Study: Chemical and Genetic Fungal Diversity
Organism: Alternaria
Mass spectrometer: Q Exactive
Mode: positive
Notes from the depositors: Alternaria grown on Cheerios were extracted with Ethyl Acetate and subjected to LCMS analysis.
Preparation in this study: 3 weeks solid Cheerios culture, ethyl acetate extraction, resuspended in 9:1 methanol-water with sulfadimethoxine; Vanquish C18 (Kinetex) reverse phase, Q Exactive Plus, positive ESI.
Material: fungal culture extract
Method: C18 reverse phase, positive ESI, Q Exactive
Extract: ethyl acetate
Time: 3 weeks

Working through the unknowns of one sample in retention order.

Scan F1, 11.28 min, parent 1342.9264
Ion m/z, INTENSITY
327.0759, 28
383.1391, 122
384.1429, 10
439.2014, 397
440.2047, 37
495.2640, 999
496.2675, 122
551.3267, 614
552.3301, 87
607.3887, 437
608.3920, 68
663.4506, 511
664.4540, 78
Best ion formula, uncertain: C84H130NO8P2+. This ion alone may not settle the call.

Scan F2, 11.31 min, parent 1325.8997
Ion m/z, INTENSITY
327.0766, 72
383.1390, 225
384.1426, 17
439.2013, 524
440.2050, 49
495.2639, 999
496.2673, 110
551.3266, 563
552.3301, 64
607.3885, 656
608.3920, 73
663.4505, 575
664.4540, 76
Best ion formula, uncertain: C84H127O8P2+. This ion alone may not settle the call.

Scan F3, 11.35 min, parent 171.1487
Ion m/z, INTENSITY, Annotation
55.0544, 47, C4H7+
57.0701, 27, C4H9+
70.0087, 27, 
72.0443, 387, C3H6NO+ (C6H13N lost)
72.0805, 21, 
81.0697, 22, 
83.0853, 111, C6H11+ (C3H8N2O lost)
84.0442, 23, 
89.0707, 672, C3H9N2O+ (C6H10 lost)
97.1009, 22, 
100.1119, 197, C6H14N+ (C3H5NO lost)
102.0183, 25, 
111.0913, 23, 
126.1022, 25, 
130.0495, 21, 
153.0907, 22, 
154.1335, 23, 
171.1486, 999, C9H19N2O+ (precursor)
Likely formula C9H18N2O ([M+H]+, ion C9H19N2O+). Confidence 0.87.
Ranked candidates for C9H18N2O [M+H]+: 3-Cyclohexyl-1,1-dimethylurea, CN(C)C(=O)NC1CCCCC1 27%; not listed 73%

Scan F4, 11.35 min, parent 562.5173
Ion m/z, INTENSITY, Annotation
62.0601, 405, C2H8NO+
67.0542, 18, 
69.0698, 18, 
81.0697, 30, 
83.0853, 12, 
95.0853, 32, 
98.0597, 25, 
109.1009, 17, 
123.1165, 11, 
282.2783, 251, C18H36NO+
283.2866, 19, 
300.2888, 61, C18H38NO2+
306.2782, 999, C20H36NO+
307.2831, 112, 
324.2885, 234, C20H38NO2+
325.2918, 23, 
Likely formula C36H67NO3 ([M+H]+, ion C36H68NO3+). Class: Fatty Acyls. Confidence 0.78.
Ranked candidates for C36H67NO3 [M+H]+: CCCCCC=CCC=CCCCCCCCC(=O)NCCOC(=O)CCCCCCCCCCCCCCC (in silico) 15%; N-hexadecanoyl-N-(2-hydroxyethyl)octadeca-9,12-dienamide, CCCCCC=CCC=CCCCCCCCC(=O)N(CCO)C(=O)CCCCCCCCCCCCCCC 7%; 2-(hexadecanoylamino)ethyl (9Z,12Z)-octadeca-9,12-dienoate, CCCCCC=CCC=CCCCCCCCC(=O)OCCNC(=O)CCCCCCCCCCCCCCC 6%; not listed 72%

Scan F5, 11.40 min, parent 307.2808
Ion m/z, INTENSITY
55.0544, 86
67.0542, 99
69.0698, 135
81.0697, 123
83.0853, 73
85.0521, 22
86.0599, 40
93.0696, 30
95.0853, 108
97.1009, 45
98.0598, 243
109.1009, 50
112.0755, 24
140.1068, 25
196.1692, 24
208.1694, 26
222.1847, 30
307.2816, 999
By mass alone: 98.0598 C5H8NO+, 97.1009 C7H13+, 95.0853 C7H11+, 93.0696 C7H9+, 86.0599 C4H8NO+, 83.0853 C6H11+, 81.0697 C6H9+, 69.0698 C5H9+, 67.0542 C5H7+, 55.0544 C4H7+.

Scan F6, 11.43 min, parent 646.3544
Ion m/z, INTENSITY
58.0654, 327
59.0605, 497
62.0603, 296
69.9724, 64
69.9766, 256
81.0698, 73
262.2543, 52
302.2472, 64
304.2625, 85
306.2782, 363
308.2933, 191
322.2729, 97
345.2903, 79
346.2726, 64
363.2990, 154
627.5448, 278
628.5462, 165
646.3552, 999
By mass alone: 81.0698 C6H9+, 62.0603 C2H8NO+, 59.0605 C2H7N2+, 58.0654 C3H8N+.

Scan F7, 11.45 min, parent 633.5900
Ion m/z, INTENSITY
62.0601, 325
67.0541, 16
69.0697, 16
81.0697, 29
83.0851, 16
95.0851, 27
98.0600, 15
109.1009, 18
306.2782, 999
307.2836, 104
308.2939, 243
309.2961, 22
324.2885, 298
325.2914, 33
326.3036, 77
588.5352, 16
Candidate ion formulas, none certain: C40H77N2O3+ (86% of fragment height). If right, neutral C40H76N2O3, [M+H]+. If C40H77N2O3+: assigned ions: 326.3036 C20H40NO2+, 324.2885 C20H38NO2+, 308.2939 C20H38NO+, 306.2782 C20H36NO+, 62.0601 C2H8NO+.

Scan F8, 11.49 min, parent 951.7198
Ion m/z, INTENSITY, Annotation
67.0542, 50, C5H7+
79.0539, 21, C6H7+
81.0697, 78, C6H9+
83.0851, 22, C6H11+
93.0695, 26, C7H9+
95.0853, 67, C7H11+
107.0854, 24, C8H11+
109.1009, 37, C8H13+
335.2184, 39, C18H32NaO4+
337.2342, 147, C18H34NaO4+
637.4767, 44, C39H66NaO5+
655.4876, 118, C39H68NaO6+
656.4888, 24, 
669.4635, 26, 
670.4638, 24, 
671.4826, 128, C39H68NaO7+
672.4870, 24, 
951.7202, 999, C57H100NaO9+ (precursor)
Best ion formula, uncertain: C57H100NaO9+.

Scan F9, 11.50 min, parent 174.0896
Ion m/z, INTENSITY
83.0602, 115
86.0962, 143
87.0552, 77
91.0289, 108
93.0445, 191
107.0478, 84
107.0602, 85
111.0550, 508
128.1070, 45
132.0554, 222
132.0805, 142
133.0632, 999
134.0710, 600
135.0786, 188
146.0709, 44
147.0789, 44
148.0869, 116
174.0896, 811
By mass alone: 134.0710 C7H8N3+, 132.0805 C9H10N+, 132.0554 C7H6N3+, 107.0602 C6H7N2+, 86.0962 C5H12N+.

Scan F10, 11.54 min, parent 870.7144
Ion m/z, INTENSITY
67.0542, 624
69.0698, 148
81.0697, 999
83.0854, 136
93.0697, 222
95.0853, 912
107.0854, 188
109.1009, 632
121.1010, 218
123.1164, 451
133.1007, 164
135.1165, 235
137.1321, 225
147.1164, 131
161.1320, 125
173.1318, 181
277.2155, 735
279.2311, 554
By mass alone: 173.1318 C13H17+, 161.1320 C12H17+, 147.1164 C11H15+, 137.1321 C10H17+, 135.1165 C10H15+, 133.1007 C10H13+, 123.1164 C9H15+, 121.1010 C9H13+, 109.1009 C8H13+, 107.0854 C8H11+, 95.0853 C7H11+, 93.0697 C7H9+, 83.0854 C6H11+, 81.0697 C6H9+, 69.0698 C5H9+, 67.0542 C5H7+.

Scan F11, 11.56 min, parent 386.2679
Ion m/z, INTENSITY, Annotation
95.0852, 96, C7H11+
119.0854, 64, C9H11+
135.1164, 58, C10H15+
147.1164, 61, C11H15+
170.1171, 427, C9H16NO2+
173.1321, 325, C13H17+
175.1476, 110, C13H19+
182.1171, 85, C10H16NO2+
189.1632, 60, C14H21+
191.1789, 149, C14H23+
196.0962, 86, C10H14NO3+
196.1327, 236, C11H18NO2+
199.1478, 98, C15H19+
214.1068, 999, 
215.1104, 65, 
368.2574, 456, C24H34NO2+ (H2O lost)
369.2599, 75, 
386.2675, 474, C24H36NO3+ (precursor)
Likely formula C24H35NO3 ([M+H]+, ion C24H36NO3+). Confidence 0.91.

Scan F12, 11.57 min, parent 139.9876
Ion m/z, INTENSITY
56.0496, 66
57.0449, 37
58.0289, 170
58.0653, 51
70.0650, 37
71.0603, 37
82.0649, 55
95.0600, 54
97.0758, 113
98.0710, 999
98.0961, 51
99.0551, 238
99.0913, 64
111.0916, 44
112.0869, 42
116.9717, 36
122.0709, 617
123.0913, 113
Unassigned.

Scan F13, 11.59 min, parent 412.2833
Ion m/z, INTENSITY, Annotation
97.0646, 49, C6H9O+
109.1009, 50, C8H13+
119.0852, 55, C9H11+
143.0852, 99, C11H11+
170.1171, 158, C9H16NO2+
182.1171, 698, C10H16NO2+
196.0964, 99, C10H14NO3+
196.1328, 72, C11H18NO2+
213.1633, 138, C16H21+
214.1068, 999, 
215.1102, 63, 
217.1946, 63, C16H25+
224.1639, 63, C13H22NO2+
225.1633, 97, C17H21+
231.1737, 85, C16H23O+
384.2887, 65, C25H38NO2+ (CO lost)
394.2729, 180, C26H36NO2+ (H2O lost)
412.2832, 372, C26H38NO3+ (precursor)
Ion formula C26H38NO3+; adduct and structure open. Confidence 0.99.

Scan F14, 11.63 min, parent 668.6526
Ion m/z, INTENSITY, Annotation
57.0700, 112, C4H9+
60.0445, 999, C2H6NO+
67.0543, 62, C5H7+
69.9499, 89, 
71.0855, 97, C5H11+
81.0696, 93, C6H9+
83.0853, 62, C6H11+
95.0852, 100, C7H11+
109.1010, 72, C8H13+
264.2681, 389, C18H34N+
265.2512, 63, C18H33O+
282.2784, 475, C18H36NO+
300.2885, 297, C18H38NO2+
318.2993, 124, C18H40NO3+
368.3877, 159, C24H50NO+
650.6423, 504, C42H84NO3+ (H2O lost)
651.6483, 84, 
668.6522, 82, C42H86NO4+ (precursor)
Probably Cer 42:0;O3, C42H85NO4, as [M+H]+. Confidence 0.72.

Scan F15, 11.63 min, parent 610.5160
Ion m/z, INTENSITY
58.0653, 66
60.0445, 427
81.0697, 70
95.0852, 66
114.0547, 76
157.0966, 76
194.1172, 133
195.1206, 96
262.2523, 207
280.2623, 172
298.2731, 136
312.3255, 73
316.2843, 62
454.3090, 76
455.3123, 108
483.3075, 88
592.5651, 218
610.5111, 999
By mass alone: 157.0966 C7H13N2O2+, 114.0547 C5H8NO2+, 95.0852 C7H11+, 81.0697 C6H9+, 60.0445 C2H6NO+, 58.0653 C3H8N+.
